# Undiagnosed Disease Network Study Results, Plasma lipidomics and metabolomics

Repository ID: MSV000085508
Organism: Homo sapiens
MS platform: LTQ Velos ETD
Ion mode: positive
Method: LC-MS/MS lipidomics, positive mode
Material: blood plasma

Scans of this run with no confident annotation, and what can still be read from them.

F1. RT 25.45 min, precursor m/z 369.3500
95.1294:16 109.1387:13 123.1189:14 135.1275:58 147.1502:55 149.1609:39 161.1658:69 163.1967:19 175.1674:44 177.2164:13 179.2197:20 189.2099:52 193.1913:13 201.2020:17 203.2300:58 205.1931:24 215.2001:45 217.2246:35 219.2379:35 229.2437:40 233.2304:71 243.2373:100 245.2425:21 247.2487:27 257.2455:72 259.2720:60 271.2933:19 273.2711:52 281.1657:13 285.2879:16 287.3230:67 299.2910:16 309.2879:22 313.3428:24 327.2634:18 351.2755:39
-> Best ion formula, uncertain: C27H45+. This scan alone may not settle the call. Much of the strong signal is not assigned to this ion.

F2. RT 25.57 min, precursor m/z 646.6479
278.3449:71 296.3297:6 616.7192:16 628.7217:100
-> Composition C43H84NO2+; not identified further. This scan alone may not settle the call. Much of the strong signal is not assigned to this ion.

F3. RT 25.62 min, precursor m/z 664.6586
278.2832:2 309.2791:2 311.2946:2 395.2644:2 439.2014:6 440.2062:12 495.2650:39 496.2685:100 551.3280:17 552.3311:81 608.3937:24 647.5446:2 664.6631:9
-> Best ion formula, uncertain: C43H86NO3+. Much of the strong signal is not assigned to this ion.

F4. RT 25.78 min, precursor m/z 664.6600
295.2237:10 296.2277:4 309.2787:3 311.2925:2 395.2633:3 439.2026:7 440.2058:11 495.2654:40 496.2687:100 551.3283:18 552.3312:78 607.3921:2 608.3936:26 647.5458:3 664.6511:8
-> Best ion formula, uncertain: C43H86NO3+. Much of the strong signal is not assigned to this ion.

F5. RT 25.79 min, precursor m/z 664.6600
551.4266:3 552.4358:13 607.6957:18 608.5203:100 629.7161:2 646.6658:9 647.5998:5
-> Best ion formula, uncertain: C43H86NO3+. This scan alone may not settle the call. Much of the strong signal is not assigned to this ion.

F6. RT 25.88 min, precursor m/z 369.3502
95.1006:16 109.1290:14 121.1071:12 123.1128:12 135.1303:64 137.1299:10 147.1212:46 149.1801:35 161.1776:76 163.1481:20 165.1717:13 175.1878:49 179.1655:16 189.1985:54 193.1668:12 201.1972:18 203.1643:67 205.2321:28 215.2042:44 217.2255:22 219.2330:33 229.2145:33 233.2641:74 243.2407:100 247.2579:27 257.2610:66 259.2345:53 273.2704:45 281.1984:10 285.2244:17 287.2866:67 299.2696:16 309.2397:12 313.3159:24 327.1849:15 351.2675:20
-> Composition C27H45+; not identified further. This scan alone may not settle the call. Much of the strong signal is not assigned to this ion.

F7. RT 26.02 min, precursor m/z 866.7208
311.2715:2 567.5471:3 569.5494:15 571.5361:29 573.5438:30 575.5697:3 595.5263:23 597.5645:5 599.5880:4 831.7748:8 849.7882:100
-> Main product ions: 595.5263 C37H71O5+, 573.5438 C35H73O5+, 569.5494 C36H73O4+. Best ion formula, uncertain: C55H96NO6+. Much of the strong signal is not assigned to this ion.

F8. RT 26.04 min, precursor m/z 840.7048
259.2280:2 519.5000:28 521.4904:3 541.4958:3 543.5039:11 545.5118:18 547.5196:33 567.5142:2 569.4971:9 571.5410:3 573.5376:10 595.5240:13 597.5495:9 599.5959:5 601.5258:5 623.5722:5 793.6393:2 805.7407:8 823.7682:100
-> Best ion formula, uncertain: C53H94NO6+. This scan alone may not settle the call.

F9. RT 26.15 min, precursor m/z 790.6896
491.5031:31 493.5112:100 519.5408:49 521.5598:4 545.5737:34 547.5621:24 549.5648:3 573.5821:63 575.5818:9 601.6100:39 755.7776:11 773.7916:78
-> Best ion formula, uncertain: C49H92NO6+. This scan alone may not settle the call.

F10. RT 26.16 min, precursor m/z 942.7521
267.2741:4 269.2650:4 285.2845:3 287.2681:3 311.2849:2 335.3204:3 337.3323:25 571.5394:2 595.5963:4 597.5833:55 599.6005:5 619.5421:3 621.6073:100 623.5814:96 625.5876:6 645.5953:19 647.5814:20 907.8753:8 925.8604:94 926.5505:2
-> Best ion formula, uncertain: C61H100NO6+.

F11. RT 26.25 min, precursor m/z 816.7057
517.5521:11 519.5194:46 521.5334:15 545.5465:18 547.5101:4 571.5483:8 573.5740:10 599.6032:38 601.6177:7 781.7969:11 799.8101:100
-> Best ion formula, uncertain: C51H94NO6+. This scan alone may not settle the call.

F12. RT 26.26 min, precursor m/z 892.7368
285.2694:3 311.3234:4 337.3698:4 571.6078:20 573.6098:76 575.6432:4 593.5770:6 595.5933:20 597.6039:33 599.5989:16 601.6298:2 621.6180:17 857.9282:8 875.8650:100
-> Best ion formula, uncertain: C57H98NO6+.

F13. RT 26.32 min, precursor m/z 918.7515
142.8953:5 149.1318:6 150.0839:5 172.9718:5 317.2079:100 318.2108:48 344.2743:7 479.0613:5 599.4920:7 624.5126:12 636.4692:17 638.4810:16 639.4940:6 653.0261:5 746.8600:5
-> Best ion formula, uncertain: C59H100NO6+.

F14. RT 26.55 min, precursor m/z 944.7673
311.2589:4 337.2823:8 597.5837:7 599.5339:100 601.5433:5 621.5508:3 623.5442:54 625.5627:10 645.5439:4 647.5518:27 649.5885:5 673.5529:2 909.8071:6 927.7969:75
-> Best ion formula, uncertain: C61H102NO6+.

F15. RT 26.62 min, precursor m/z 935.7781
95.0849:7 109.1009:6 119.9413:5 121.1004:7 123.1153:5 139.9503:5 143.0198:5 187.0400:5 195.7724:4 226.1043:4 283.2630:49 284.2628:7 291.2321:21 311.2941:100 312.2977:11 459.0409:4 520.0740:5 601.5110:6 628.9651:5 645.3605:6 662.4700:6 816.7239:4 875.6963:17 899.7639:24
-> Best ion formula, uncertain: C59H103N2O6+. This ion alone may not settle the call.

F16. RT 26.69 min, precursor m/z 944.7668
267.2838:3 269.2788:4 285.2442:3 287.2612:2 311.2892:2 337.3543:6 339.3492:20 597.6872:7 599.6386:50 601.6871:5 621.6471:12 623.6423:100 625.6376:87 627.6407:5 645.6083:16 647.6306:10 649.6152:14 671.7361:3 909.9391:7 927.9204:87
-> Best ion formula, uncertain: C61H102NO6+.
